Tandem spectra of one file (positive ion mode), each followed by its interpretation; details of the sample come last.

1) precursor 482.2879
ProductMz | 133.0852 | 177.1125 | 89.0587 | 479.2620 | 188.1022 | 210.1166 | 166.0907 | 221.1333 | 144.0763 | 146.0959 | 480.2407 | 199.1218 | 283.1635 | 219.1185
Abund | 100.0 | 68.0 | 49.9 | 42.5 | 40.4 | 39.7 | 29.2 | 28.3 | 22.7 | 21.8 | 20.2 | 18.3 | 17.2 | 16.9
Low-mass fragments fit 146.0959 C10H12N+, 144.0763 C5H10N3O2+. No confident formula. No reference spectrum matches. RT = 217 s

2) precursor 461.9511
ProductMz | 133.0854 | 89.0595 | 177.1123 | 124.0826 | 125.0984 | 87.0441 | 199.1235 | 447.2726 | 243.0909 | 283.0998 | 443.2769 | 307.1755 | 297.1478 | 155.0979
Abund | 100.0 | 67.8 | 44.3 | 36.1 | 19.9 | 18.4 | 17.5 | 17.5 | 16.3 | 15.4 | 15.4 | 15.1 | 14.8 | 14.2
Low-mass fragments fit 89.0595 C4H9O2+, 87.0441 C4H7O2+. No confident formula. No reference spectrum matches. RT = 217 s

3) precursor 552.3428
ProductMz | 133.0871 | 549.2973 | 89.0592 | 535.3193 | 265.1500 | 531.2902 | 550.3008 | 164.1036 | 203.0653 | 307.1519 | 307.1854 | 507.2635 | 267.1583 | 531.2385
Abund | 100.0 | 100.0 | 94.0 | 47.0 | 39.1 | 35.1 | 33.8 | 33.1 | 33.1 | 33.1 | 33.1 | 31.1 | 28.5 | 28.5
Low-mass fragments fit 89.0592 C4H9O2+. No confident formula. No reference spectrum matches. RT = 217 s

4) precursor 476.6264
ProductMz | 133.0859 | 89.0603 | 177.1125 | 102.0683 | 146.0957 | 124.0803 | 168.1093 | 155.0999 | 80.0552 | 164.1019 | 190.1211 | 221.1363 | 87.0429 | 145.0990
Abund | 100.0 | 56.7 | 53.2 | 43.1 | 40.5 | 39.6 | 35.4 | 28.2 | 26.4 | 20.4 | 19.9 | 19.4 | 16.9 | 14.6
Low-mass fragments fit 146.0957 C10H12N+, 133.0859 C6H13O3+, 89.0603 C4H9O2+. No confident formula. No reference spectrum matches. RT = 217 s

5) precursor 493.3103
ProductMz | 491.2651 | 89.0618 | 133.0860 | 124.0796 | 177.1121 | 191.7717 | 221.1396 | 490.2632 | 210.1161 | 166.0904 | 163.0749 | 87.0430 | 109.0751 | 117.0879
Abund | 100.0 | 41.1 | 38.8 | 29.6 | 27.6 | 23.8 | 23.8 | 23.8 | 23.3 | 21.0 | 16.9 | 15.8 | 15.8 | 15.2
Low-mass fragments fit 133.0860 C6H13O3+, 109.0751 C6H9N2+. No confident formula. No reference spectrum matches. RT = 218 s

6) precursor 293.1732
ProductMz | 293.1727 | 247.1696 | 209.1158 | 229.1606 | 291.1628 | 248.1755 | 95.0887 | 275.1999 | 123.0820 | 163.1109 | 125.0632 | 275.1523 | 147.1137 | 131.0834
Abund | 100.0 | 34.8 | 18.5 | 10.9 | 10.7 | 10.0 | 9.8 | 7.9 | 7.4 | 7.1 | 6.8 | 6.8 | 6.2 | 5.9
The ion is C17H25O4+. This scan alone may not settle the call. RT = 219 s

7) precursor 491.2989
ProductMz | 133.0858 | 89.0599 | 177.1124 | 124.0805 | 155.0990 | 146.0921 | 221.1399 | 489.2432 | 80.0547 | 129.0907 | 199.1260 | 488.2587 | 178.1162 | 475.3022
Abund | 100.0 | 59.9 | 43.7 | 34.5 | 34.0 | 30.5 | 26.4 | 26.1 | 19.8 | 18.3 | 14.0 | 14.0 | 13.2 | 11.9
Ion formula probably C28H43O7+. This scan alone may not settle the call. RT = 219 s

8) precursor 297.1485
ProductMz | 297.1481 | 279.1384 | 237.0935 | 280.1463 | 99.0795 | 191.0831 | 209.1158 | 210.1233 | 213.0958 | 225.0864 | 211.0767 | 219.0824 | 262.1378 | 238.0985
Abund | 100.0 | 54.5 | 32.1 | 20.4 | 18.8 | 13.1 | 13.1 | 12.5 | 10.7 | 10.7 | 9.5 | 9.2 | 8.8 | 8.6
Likely formula C19H20O3 ([M+H]+, ion C19H21O3+). RT = 220 s

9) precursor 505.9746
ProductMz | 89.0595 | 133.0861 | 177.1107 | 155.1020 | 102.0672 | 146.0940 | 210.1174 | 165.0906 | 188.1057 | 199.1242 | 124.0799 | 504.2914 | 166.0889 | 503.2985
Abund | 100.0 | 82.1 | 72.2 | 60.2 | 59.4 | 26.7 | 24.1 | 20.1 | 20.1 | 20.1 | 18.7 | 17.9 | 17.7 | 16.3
Low-mass fragments fit 133.0861 C6H13O3+, 89.0595 C4H9O2+. No confident formula. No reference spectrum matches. RT = 220 s

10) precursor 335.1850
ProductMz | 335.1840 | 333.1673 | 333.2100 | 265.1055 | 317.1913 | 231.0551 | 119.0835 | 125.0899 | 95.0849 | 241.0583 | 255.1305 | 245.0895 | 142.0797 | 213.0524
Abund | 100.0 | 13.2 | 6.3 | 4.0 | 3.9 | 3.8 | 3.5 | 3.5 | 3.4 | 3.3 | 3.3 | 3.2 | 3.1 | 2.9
Ion formula probably C19H27O5+. RT = 220 s

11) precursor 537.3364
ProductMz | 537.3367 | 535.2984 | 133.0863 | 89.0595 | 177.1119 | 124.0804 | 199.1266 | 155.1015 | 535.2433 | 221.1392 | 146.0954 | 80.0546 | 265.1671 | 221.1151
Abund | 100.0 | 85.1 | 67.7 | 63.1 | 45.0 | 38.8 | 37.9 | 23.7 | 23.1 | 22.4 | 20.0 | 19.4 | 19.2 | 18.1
Ion formula probably C27H54O6PS+. This scan alone may not settle the call. RT = 223 s

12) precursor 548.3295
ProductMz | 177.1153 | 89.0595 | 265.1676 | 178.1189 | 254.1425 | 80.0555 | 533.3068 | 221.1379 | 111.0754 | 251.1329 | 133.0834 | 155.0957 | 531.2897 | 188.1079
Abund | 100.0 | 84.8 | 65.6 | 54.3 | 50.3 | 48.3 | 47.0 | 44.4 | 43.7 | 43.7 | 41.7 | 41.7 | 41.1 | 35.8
Low-mass fragments fit 89.0595 C4H9O2+. No confident formula. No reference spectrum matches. RT = 224 s

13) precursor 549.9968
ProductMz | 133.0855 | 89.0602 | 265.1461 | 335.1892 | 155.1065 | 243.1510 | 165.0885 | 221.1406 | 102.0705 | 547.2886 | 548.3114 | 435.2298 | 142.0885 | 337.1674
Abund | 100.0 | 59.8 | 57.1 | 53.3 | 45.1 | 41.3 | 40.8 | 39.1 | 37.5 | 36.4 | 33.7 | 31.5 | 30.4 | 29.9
Low-mass fragments fit 155.1065 C9H15O2+, 133.0855 C6H13O3+, 89.0602 C4H9O2+. No confident formula. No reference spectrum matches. RT = 224 s

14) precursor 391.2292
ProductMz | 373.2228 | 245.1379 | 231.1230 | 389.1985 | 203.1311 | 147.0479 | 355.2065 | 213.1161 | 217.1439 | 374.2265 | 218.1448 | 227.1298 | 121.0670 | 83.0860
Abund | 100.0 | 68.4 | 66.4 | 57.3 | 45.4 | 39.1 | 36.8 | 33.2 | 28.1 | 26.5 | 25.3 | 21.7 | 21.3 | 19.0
Ion formula probably C20H33F2O5+. RT = 225 s

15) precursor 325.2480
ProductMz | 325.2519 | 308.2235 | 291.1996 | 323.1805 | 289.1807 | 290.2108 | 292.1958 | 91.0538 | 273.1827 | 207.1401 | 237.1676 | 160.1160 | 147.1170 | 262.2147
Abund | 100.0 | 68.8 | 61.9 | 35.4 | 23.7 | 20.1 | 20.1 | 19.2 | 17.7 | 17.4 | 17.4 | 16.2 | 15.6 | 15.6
Neutral losses: H2O + NH3 to 290.2108. Low-mass fragments fit 147.1170 C11H15+, 91.0538 C7H7+. No confident formula. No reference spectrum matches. RT = 226 s

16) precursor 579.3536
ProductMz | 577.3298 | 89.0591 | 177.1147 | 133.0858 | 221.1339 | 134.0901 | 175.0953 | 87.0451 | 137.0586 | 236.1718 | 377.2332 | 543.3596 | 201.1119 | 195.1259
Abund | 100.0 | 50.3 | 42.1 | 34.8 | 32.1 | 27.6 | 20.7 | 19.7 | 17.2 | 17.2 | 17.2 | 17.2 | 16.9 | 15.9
Ion formula probably C32H51O9+. RT = 228 s

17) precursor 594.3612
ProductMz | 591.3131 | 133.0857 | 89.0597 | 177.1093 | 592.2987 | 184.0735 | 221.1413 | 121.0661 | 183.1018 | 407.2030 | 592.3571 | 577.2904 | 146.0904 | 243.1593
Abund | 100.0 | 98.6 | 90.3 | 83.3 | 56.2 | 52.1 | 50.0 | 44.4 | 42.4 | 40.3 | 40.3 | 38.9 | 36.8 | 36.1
Low-mass fragments fit 133.0857 C6H13O3+, 89.0597 C4H9O2+. No confident formula. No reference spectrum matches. RT = 229 s

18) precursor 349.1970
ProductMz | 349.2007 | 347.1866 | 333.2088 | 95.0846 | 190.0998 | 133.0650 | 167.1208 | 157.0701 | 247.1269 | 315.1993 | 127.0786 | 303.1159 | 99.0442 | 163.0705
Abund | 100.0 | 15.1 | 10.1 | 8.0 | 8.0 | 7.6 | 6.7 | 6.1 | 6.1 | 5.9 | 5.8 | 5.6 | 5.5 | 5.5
Low-mass fragments fit 99.0442 C5H7O2+. No confident formula. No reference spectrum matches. RT = 230 s

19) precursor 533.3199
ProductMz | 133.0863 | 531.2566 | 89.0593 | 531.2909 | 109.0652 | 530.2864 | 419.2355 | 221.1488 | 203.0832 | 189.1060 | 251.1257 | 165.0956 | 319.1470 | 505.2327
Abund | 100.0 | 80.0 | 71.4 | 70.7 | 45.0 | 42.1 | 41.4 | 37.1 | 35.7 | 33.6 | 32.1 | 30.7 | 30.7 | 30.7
Low-mass fragments fit 133.0863 C6H13O3+, 109.0652 C7H9O+, 89.0593 C4H9O2+. No confident formula. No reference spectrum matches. RT = 230 s

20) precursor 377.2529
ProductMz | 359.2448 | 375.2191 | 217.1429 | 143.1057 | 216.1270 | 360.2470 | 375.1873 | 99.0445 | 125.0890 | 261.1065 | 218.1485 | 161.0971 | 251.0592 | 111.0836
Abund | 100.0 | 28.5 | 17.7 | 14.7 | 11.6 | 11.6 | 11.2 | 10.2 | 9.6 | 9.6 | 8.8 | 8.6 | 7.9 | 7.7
Ion formula probably C19H37O7+. This scan alone may not settle the call. RT = 230 s

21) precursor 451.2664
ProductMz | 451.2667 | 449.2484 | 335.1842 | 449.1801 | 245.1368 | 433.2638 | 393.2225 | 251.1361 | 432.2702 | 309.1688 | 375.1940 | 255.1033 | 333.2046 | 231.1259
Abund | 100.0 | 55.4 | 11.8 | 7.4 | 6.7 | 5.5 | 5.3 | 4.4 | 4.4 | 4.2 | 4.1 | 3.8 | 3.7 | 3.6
Ion formula probably C23H40NaO7+. This scan alone may not settle the call. RT = 231 s

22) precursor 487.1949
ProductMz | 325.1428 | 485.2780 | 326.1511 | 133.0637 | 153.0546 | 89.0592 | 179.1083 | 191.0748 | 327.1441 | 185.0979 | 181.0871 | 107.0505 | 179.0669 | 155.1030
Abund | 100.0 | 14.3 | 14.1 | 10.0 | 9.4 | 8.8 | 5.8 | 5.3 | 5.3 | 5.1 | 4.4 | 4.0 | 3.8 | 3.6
Ion formula probably C26H31O9+. This scan alone may not settle the call. RT = 232 s.
Peak assignments: 89.0592: C4H9O2+ | 133.0637: C9H9O+ | 153.0546: C8H9O3+ | 325.1428: C20H21O4+ loss of C6H10O5 | 326.1511: C20H22O4+• | 327.1441: C16H23O7+ loss of C10H8O2

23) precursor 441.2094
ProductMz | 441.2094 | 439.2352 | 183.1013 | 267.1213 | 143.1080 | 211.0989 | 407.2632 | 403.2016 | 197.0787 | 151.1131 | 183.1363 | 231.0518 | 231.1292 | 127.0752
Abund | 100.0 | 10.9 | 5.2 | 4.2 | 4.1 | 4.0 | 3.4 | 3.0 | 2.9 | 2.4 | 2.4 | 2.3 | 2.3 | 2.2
The ion is C20H34NaO9+. Another ion of the same compound would help confirm this. RT = 235 s

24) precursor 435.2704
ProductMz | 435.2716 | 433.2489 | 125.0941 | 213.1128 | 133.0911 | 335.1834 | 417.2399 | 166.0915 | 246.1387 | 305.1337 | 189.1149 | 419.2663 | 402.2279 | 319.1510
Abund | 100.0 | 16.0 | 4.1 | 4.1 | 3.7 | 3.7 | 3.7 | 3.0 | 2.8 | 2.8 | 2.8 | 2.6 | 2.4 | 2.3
Ion formula probably C23H40NaO6+. This scan alone may not settle the call. RT = 236 s

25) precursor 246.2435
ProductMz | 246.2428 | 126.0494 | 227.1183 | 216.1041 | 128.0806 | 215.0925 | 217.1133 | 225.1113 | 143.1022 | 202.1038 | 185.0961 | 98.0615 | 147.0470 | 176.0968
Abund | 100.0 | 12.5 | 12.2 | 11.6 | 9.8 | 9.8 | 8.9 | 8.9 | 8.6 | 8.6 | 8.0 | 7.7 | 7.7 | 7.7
The ion is C14H32NO2+. This scan alone may not settle the call. RT = 236 s

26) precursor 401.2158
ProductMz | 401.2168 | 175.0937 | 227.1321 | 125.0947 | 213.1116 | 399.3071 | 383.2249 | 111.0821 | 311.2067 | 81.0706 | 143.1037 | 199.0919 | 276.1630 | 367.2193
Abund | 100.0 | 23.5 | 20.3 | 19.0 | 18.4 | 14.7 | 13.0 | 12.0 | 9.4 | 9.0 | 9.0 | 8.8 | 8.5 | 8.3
Ion formula probably C20H33O8+. This scan alone may not settle the call. RT = 236 s

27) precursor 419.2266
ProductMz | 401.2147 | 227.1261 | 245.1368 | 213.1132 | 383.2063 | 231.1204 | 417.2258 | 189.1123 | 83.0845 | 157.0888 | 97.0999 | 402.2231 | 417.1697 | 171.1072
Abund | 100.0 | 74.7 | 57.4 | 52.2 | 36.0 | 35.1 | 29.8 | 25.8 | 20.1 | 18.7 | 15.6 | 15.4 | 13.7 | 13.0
Ion formula probably C21H31N4O5+. This scan alone may not settle the call. RT = 237 s.
Peak assignments: 83.0845: C6H11+ | 157.0888: C11H11N+• | 213.1132: C12H13N4+ | 227.1261: C10H17N3O3+• | 383.2063: C21H27N4O3+ loss of 2 H2O

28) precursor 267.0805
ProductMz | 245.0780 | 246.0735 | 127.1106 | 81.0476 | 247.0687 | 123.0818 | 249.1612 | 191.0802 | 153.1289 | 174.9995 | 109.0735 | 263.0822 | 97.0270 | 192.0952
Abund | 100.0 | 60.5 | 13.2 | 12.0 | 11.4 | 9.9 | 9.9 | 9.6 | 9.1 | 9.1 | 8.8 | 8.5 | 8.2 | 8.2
No confident formula. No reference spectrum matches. RT = 237 s

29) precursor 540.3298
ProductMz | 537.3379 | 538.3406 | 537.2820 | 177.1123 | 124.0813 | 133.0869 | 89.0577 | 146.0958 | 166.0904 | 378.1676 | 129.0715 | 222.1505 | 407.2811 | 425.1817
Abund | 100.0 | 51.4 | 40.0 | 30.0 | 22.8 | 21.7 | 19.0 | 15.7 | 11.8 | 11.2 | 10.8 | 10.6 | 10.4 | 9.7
Low-mass fragments fit 146.0958 C10H12N+. No confident formula. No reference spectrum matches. RT = 238 s
